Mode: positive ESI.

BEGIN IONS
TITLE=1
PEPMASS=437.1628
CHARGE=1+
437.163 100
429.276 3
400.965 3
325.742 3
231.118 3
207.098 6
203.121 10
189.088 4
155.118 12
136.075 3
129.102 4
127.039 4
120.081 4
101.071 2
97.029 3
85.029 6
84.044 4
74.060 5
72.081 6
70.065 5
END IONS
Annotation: Small ions: 155.118 C8H15N2O+, 127.039 C6H7O3+, 120.081 C8H10N+, 101.071 C4H9N2O+, 97.029 C5H5O2+, 85.029 C4H5O2+, 84.044 C4H6NO+, 74.060 C3H8NO+, 72.081 C4H10N+, 70.065 C4H8N+. Retention time: 26 s.

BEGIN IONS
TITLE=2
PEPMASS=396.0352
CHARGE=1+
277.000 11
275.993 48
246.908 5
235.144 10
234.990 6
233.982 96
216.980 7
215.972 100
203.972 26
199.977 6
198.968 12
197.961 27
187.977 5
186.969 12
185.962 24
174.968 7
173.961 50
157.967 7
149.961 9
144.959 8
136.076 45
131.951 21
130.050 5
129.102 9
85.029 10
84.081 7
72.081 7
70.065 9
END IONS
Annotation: Likely inorganic or metal-containing ion. Retention time: 27 s.

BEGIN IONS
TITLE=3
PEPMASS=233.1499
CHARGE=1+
233.150 12 C10H21N2O4+ precursor
215.139 5 C10H19N2O3+
187.144 27 C9H19N2O2+
132.102 33 C6H14NO2+
101.071 7 C4H9N2O+
86.097 29 C5H12N+
74.060 100 C3H8NO+
70.066 3
58.066 4 C3H8N+
56.050 11 C3H6N+
END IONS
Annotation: Ion C10H21N2O4+, likely [M+H]+ of C10H20N2O4; structure open. Retention time: 30 s.
Candidates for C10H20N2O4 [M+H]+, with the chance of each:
  Threonylleucine, CC(C)CC(NC(=O)C(N)C(C)O)C(=O)O 0.30
  Thr-Ile, CCC(C)C(NC(=O)C(N)C(C)O)C(=O)O 0.10
  none of these 0.60

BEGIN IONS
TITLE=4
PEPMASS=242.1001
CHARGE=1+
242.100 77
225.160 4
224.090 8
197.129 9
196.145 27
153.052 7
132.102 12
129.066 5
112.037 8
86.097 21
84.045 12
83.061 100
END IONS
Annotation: The ion is C9H17NNaO5+. Retention time: 30 s.

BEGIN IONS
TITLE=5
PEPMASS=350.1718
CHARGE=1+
350.169 4 C17H24N3O5+ precursor
261.125 5 C14H17N2O3+
253.118 10 C12H17N2O4+
233.129 28 C13H17N2O2+
203.122 4
173.129 10 C8H17N2O2+
155.118 3
136.076 28 C8H10NO+
129.102 3
120.081 3
104.053 5
102.055 3
86.097 22 C5H12N+
84.045 9 C4H6NO+
72.081 16 C4H10N+
70.066 100 C4H8N+
END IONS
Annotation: Tentatively Pro-Tyr-Ala, CC(NC(=O)C(Cc1ccc(O)cc1)NC(=O)C1CCCN1)C(=O)O or a related isomer (C17H23N3O5, [M+H]+). Retention time: 30 s.
Candidates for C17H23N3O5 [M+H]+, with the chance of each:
  Pro-Tyr-Ala, CC(NC(=O)C(Cc1ccc(O)cc1)NC(=O)C1CCCN1)C(=O)O 0.66
  none of these 0.34

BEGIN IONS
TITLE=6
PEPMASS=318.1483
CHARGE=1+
318.149 7 C13H24N3O4S+ precursor
221.095 7 C8H17N2O3S+
185.165 7 C10H21N2O+
169.097 35 C8H13N2O2+
159.092 3
150.058 8 C5H12NO2S+
143.118 4
141.102 38 C7H13N2O+
86.097 27 C5H12N+
72.081 13 C4H10N+
70.066 100 C4H8N+
END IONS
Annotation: Tentatively Pro-Ala-Met, CSCCC(NC(=O)C(C)NC(=O)C1CCCN1)C(=O)O or a related isomer (C13H23N3O4S, [M+H]+). Retention time: 32 s.
Candidates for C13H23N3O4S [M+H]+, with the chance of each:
  Pro-Ala-Met, CSCCC(NC(=O)C(C)NC(=O)C1CCCN1)C(=O)O 0.54
  none of these 0.46

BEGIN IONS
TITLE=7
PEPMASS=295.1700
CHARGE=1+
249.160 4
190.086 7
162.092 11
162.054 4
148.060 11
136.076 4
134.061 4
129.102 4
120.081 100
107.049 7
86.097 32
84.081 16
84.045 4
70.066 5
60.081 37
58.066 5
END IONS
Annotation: Small ions: 120.081 C8H10N+, 107.049 C7H7O+, 86.097 C5H12N+, 84.081 C5H10N+, 60.081 C3H10N+, 58.066 C3H8N+. Retention time: 34 s.

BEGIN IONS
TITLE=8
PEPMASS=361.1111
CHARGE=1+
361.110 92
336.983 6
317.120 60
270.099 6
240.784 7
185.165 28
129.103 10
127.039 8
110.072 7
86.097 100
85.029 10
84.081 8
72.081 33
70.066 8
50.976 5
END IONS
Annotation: Small ions: 129.103 C6H13N2O+, 110.072 C5H8N3+, 86.097 C5H12N+, 85.029 C4H5O2+, 84.081 C5H10N+, 72.081 C4H10N+, 70.066 C4H8N+. Retention time: 34 s.

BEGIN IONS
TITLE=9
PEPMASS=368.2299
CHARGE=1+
340.310 3
252.073 24
185.165 7 C10H21N2O+
156.077 100 C6H10N3O2+
110.071 45 C5H8N3+
86.097 23 C5H12N+
72.081 11 C4H10N+
70.066 7 C4H8N+
END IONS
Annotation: Ion C17H30N5O4+, likely [M+H]+ of C17H29N5O4; structure open. Retention time: 35 s.
Candidates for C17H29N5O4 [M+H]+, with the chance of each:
  CCC(C)C(N)C(=O)NC(C(=O)NC(Cc1cnc[nH]1)C(=O)O)C(C)C 0.30
  CC(C)CC(N)C(=O)NC(C(=O)NC(Cc1cnc[nH]1)C(=O)O)C(C)C 0.03
  none of these 0.67

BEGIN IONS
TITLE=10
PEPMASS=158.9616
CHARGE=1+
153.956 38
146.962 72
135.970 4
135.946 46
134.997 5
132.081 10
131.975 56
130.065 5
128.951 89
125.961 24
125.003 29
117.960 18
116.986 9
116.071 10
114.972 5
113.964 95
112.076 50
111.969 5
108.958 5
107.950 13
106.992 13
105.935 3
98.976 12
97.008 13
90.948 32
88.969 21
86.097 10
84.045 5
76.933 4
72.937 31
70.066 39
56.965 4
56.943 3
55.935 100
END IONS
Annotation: Likely inorganic or metal-containing ion. Retention time: 35 s.

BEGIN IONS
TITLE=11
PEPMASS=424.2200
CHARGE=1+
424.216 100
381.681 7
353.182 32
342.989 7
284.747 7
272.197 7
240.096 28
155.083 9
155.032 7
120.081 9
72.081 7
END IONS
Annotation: Small ions: 120.081 C8H10N+, 72.081 C4H10N+. Retention time: 36 s.

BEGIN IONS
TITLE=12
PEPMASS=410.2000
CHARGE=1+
410.202 100 C16H29N5NaO6+ precursor
339.354 6
330.693 6
297.118 96 C10H18N4NaO5+
280.090 23 C10H15N3NaO5+
279.106 10 C10H16N4NaO4+
166.136 5
156.015 5
151.048 5 C5H8N2NaO2+
136.076 12 C8H10NO+
123.053 23 C4H8N2NaO+
120.081 9 C8H10N+
END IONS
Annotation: Ion formula probably C16H29N5NaO6+. This ion alone may not settle the call. Retention time: 37 s.

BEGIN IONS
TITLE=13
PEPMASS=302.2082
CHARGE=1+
213.160 15 C11H21N2O2+
189.124 5 C8H17N2O3+
185.165 63 C10H21N2O+
133.920 3
123.117 5 C9H15+
110.071 3
102.092 17 C5H12NO+
86.097 100 C5H12N+
72.081 43 C4H10N+
70.065 6 C4H8N+
END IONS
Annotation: Tentatively Ile-Val-Ala, CCC(C)C(N)C(=O)NC(C(=O)NC(C)C(=O)O)C(C)C or a related isomer (C14H27N3O4, [M+H]+). Retention time: 39 s.
Candidates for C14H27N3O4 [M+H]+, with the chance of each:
  Ile-Val-Ala, CCC(C)C(N)C(=O)NC(C(=O)NC(C)C(=O)O)C(C)C 0.24
  Val-Ile-Ala, CCC(C)C(NC(=O)C(N)C(C)C)C(=O)NC(C)C(=O)O 0.04
  Leu-Val-Ala, CC(C)CC(N)C(=O)NC(C(=O)NC(C)C(=O)O)C(C)C 0.03
  none of these 0.69

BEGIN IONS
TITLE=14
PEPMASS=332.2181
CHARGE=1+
237.100 4
227.175 5 C12H23N2O2+
199.180 25 C11H23N2O+
185.165 18 C10H21N2O+
172.952 3
159.092 5 C10H11N2+
130.064 4
86.097 100 C5H12N+
84.081 7 C5H10N+
72.081 16 C4H10N+
END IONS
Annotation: Ion C15H30N3O5+, likely [M+H]+ of C15H29N3O5; structure open. Retention time: 39 s.
Candidates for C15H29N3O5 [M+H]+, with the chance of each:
  Ile-Ile-Ser, CCC(C)C(N)C(=O)NC(C(=O)NC(CO)C(=O)O)C(C)CC 0.09
  Ile-Leu-Ser, CCC(C)C(N)C(=O)NC(CC(C)C)C(=O)NC(CO)C(=O)O 0.08
  Leu-Ile-Ser, CCC(C)C(NC(=O)C(N)CC(C)C)C(=O)NC(CO)C(=O)O 0.07
  Leu-Leu-Ser, CC(C)CC(N)C(=O)NC(CC(C)C)C(=O)NC(CO)C(=O)O 0.05
  none of these 0.71

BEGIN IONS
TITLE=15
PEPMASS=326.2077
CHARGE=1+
213.124 95 C10H17N2O3+
211.145 28 C11H19N2O2+
203.884 4
183.150 43 C10H19N2O+
166.947 5
145.049 5 C6H9O4+
128.987 4
116.071 10 C5H10NO2+
110.071 5 C5H8N3+
97.029 7 C5H5O2+
86.097 26 C5H12N+
85.029 18 C4H5O2+
70.066 100 C4H8N+
67.012 4
END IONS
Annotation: Tentatively Ile-Pro-Pro, CCC(C)C(N)C(=O)N1CCCC1C(=O)N1CCCC1C(=O)O or a related isomer (C16H27N3O4, [M+H]+). Retention time: 40 s.
Candidates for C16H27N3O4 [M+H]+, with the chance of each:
  Ile-Pro-Pro, CCC(C)C(N)C(=O)N1CCCC1C(=O)N1CCCC1C(=O)O 0.55
  Leu-Pro-Pro, CC(C)CC(N)C(=O)N1CCCC1C(=O)N1CCCC1C(=O)O 0.13
  none of these 0.32

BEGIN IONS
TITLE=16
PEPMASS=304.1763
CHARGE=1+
304.176 96 C15H22N5O2+ precursor
287.150 14 C15H19N4O2+
245.129 100 C14H17N2O2+
217.134 22 C13H17N2O+
120.081 5 C8H10N+
98.060 4 C5H8NO+
86.097 29 C5H12N+
85.863 4
84.081 4
72.081 6 C4H10N+
70.065 3
END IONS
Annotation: [M+H]+ of C15H21N5O2; probably N=C(N)NCCCC1NC(=O)C(Cc2ccccc2)NC1=O or a near isomer. Class: Carboxylic acids and derivatives. Retention time: 40 s.
Candidates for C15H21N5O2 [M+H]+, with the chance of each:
  N=C(N)NCCCC1NC(=O)C(Cc2ccccc2)NC1=O 0.73
  none of these 0.27

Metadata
Sample origin: Mus musculus
Mass spectrometer: Q Exactive
Sample metadata: extract: methanol-water (1:1); material: stomach; method: reverse phase C18, positive ESI, Q Exactive
Title: ABX 3D Mouse Plates 1-16
